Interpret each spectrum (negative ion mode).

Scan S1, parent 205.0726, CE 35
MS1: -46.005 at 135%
LESS ABUNDANT (10-50%) | 138.913
ABUNDANT (50-100%) | 56.995	59.013 [C2H3O2- (loss of C7H6N4)]	65.013 [C3HN2- (loss of C6H8N2O2)]	65.997 [C3NO- (loss of C6H9N3O)]	121.040 [C6H5N2O- (loss of C3H4N2O)]	136.051 [C6H6N3O- (loss of C3H3NO)]	148.051 [C7H6N3O- (loss of C2H3NO)]	178.061 [C8H8N3O2- (loss of HCN)]	205.073 [precursor]
Result: Ion formula probably C9H9N4O2-. This spectrum alone may not be enough to confirm it. tR 23.6 min.

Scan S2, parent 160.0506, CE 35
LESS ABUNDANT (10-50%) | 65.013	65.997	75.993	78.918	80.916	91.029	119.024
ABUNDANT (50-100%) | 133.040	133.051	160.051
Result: Precursor loses HCN to 133.040. By mass alone: 91.029 C5H3N2-. tR 23.6 min.

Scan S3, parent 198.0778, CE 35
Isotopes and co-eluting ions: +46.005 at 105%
LESS ABUNDANT (10-50%) | 65.013 [C3HN2- (loss of C7H7N3)]	74.993	78.918	80.916	90.970	130.040 [C7H4N3- (loss of C3H4N2)]	144.056 [C8H6N3- (loss of C2H2N2)]	157.051 [C8H5N4- (loss of C2H3N)]	198.078 [precursor]
ABUNDANT (50-100%) | 171.067 [C9H7N4- (loss of HCN)]
Result: Ion formula probably C10H8N5-. This ion alone may not settle the call. tR 23.6 min.

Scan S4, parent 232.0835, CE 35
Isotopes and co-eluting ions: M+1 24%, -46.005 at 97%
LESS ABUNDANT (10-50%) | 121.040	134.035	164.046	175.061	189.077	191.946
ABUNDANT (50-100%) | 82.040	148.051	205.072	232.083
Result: By mass alone: 82.040 C3H4N3-. tR 23.6 min.

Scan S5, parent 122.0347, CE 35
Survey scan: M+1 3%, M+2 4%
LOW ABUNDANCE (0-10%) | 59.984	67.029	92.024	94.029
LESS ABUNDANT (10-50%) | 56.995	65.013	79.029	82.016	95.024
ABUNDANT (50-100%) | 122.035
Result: Precursor loses HCN to 95.024, CH2O to 92.024, HNCO to 79.029. By mass alone: 95.024 C4H3N2O-, 92.024 C4H2N3-, 79.029 C4H3N2-, 67.029 C3H3N2-. tR 23.6 min.

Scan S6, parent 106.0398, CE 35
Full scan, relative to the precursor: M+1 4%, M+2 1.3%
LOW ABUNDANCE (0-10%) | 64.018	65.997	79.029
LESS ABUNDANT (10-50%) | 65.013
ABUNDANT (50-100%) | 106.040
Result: By mass alone: 79.029 C4H3N2-, 64.018 C4H2N-. tR 23.7 min.

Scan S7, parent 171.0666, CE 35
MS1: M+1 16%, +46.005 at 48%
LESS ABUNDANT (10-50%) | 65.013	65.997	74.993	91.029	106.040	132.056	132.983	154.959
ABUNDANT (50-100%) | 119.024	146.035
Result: Ion formula probably C8H11O4-. This ion alone may not settle the call. Much of the strong signal is not assigned to this ion. tR 23.7 min.

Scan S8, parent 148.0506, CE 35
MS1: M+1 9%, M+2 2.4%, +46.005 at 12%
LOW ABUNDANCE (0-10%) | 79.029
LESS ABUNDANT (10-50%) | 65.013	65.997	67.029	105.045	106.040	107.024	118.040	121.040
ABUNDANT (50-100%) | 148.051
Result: Precursor loses HCN to 121.040, CH2O to 118.040, C2H2O to 106.040, HNCO to 105.045. By mass alone: 118.040 C6H4N3-, 106.040 C5H4N3-, 105.045 C6H5N2-, 79.029 C4H3N2-, 67.029 C3H3N2-. tR 23.7 min.

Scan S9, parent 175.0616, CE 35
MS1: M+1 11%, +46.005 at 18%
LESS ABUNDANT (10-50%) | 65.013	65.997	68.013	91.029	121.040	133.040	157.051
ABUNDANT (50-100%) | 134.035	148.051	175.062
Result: Ranked ion formulas (unconfirmed): C8H7N4O- 0.42. Precursor loses HCN to 148.051. By mass alone: 91.029 C5H3N2-, 68.013 C3H2NO-. tR 23.7 min.

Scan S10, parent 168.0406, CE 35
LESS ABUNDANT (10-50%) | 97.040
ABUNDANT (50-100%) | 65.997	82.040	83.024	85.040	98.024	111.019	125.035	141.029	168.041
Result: Ranked ion formulas (unconfirmed): C6H6N3O3- 0.90. Assuming C6H6N3O3-: main product ions: 141.029 C5H5N2O3-, 125.035 C5H5N2O2-, 111.019 C4H3N2O2-, 98.024 C4H4NO2-, 97.040 C4H5N2O-, 85.040 C3H5N2O-, 83.024 C3H3N2O-, 82.040 C3H4N3-, 65.997 C3NO-. Precursor loses HCN to 141.029, HNCO to 125.035, C3H2O3 to 82.040. The spectrum may be mixed. tR 23.8 min.

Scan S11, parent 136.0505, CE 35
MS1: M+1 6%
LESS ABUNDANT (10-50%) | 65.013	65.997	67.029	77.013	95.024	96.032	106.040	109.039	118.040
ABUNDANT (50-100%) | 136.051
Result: Precursor loses H2O to 118.040, HCN to 109.039, CH2O to 106.040. By mass alone: 118.040 C6H4N3-, 109.039 C5H5N2O-, 106.040 C5H4N3-, 95.024 C4H3N2O-, 67.029 C3H3N2-. tR 23.8 min.

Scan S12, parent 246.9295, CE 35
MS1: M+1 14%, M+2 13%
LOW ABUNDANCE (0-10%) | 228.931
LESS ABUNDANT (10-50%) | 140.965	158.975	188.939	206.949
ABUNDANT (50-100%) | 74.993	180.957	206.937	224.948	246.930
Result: Reads as inorganic or metal-containing ion. tR 23.8 min.

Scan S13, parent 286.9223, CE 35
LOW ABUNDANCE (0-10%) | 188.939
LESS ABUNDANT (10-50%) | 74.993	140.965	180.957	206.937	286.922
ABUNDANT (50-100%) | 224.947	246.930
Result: Reads as inorganic or metal-containing ion. tR 23.8 min.

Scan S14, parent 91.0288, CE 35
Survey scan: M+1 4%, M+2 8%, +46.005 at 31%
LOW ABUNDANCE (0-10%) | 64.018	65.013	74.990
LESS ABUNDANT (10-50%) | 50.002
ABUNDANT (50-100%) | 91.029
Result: Precursor loses HCN to 64.018. By mass alone: 64.018 C4H2N-. tR 23.8 min.

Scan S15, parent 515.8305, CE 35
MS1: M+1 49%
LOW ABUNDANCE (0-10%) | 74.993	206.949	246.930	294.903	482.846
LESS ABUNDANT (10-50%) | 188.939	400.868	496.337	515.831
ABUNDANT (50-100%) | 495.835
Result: Reads as inorganic or metal-containing ion. tR 23.8 min.

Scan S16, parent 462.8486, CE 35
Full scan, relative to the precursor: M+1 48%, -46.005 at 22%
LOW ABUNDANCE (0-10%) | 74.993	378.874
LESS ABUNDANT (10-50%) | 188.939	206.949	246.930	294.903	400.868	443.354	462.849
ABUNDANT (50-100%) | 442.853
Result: Reads as inorganic or metal-containing ion. tR 23.9 min.

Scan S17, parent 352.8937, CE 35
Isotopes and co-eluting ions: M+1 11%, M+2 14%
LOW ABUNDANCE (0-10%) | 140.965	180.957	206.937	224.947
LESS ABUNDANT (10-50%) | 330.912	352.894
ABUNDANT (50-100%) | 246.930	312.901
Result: Reads as inorganic or metal-containing ion. tR 23.9 min.

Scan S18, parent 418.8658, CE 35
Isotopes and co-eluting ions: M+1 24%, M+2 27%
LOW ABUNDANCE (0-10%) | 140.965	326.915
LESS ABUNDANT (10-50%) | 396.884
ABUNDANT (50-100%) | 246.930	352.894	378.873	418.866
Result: Reads as inorganic or metal-containing ion. tR 23.9 min.

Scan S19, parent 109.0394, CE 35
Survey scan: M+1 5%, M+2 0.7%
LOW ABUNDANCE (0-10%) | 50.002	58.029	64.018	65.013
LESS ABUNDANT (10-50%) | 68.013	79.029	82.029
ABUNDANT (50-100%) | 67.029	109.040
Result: Precursor loses HCN to 82.029, CH2O to 79.029, C2H2O to 67.029. By mass alone: 82.029 C4H4NO-, 79.029 C4H3N2-, 68.013 C3H2NO-, 67.029 C3H3N2-, 64.018 C4H2N-. tR 23.9 min.

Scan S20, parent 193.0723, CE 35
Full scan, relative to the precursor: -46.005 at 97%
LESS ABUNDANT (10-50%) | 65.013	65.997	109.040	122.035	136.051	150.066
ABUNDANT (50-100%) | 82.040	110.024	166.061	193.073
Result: Precursor loses HNCO to 150.066. By mass alone: 122.035 C5H4N3O-, 110.024 C5H4NO2-, 109.040 C5H5N2O-, 82.040 C3H4N3-. tR 23.9 min.

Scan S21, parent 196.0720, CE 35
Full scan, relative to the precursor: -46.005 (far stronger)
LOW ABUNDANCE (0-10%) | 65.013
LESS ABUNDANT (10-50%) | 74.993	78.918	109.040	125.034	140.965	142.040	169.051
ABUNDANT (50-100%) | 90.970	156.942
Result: Ion formula probably C8H10N3O3-. This ion alone may not settle the call. Much of the strong signal is not assigned to this ion. tR 24.0 min.

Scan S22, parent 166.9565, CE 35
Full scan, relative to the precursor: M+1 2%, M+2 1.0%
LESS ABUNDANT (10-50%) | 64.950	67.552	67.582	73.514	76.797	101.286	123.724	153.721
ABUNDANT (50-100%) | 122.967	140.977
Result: Reads as inorganic or metal-containing ion. This scan alone may not settle the call. tR 24.0 min.

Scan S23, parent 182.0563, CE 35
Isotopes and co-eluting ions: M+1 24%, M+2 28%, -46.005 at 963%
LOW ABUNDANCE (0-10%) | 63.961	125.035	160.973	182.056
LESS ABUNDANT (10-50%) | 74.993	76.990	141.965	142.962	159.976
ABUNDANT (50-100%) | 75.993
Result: By mass alone: 125.035 C5H5N2O2-. tR 24.0 min.

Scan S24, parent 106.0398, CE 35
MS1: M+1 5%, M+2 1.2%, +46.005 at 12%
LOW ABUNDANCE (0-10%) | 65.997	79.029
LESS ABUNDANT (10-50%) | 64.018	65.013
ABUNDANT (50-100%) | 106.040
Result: By mass alone: 79.029 C4H3N2-, 64.018 C4H2N-. tR 24.0 min.

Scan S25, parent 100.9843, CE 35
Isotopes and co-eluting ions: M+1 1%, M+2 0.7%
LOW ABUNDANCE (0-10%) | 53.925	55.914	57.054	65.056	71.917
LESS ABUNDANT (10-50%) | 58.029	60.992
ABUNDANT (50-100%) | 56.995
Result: Precursor loses CO2 to 56.995. tR 24.0 min.

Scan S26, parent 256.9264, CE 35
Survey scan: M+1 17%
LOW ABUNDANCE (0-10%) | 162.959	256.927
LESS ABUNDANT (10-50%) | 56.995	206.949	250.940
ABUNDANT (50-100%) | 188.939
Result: Reads as inorganic or metal-containing ion. tR 24.0 min.

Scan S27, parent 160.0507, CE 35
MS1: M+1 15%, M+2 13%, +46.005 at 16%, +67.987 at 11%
LESS ABUNDANT (10-50%) | 65.013 [C3HN2- (loss of C5H5NO)]	65.997 [C3NO- (loss of C5H6N2)]	78.918	80.916	91.029 [C5H3N2- (loss of C3H3NO)]	119.024	120.032 [C6H4N2O-•]
ABUNDANT (50-100%) | 133.040 [C7H5N2O- (loss of HCN)]	133.051	160.051 [precursor]
Result: Ion formula probably C8H6N3O-. May be an in-source fragment. tR 24.1 min.

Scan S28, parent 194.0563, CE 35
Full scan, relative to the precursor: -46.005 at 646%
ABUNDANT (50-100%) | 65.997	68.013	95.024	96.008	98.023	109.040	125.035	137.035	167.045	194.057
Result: Ranked ion formulas (unconfirmed): C8H8N3O3- 0.76. Assuming C8H8N3O3-: fragment formulas: 167.045 C7H7N2O3-, 137.035 C6H5N2O2-, 125.035 C5H5N2O2-, 109.040 C5H5N2O-, 98.023 C4H4NO2-, 96.008 C4H2NO2-, 95.024 C4H3N2O-, 68.013 C3H2NO-, 65.997 C3NO-. tR 24.1 min.

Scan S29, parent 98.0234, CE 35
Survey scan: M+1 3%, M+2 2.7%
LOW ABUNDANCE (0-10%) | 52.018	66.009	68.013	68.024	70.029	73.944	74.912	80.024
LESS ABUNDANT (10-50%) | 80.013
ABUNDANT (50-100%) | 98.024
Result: Precursor loses H2O to 80.013, CO to 70.029, CH2O to 68.013, CH2O2 to 52.018. By mass alone: 80.013 C4H2NO-, 70.029 C3H4NO-, 68.024 C2H2N3-, 68.013 C3H2NO-. tR 24.1 min.

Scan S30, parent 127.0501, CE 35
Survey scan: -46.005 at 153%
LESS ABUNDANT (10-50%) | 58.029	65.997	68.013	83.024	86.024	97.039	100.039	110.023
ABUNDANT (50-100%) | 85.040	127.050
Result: Precursor loses NH3 to 110.023, HCN to 100.039, CH2O to 97.039, C2H2O to 85.040. By mass alone: 110.023 C5H4NO2-, 100.039 C4H6NO2-, 97.039 C4H5N2O-, 86.024 C3H4NO2-, 85.040 C3H5N2O-, 83.024 C3H3N2O-, 68.013 C3H2NO-, 58.029 C2H4NO-. tR 24.1 min.

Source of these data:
MS platform: Q Exactive
This injection: time: 48 hours; treatment: 13C7,15N-labelled homarine; latitude and longitude as deposited: 48.15 N, 123.01 W; setting: Puget Sound seawater, 8 m depth, summer; method: HILIC negative mode DDA; material: marine particulate matter on filter; dose: 90 nM
Study: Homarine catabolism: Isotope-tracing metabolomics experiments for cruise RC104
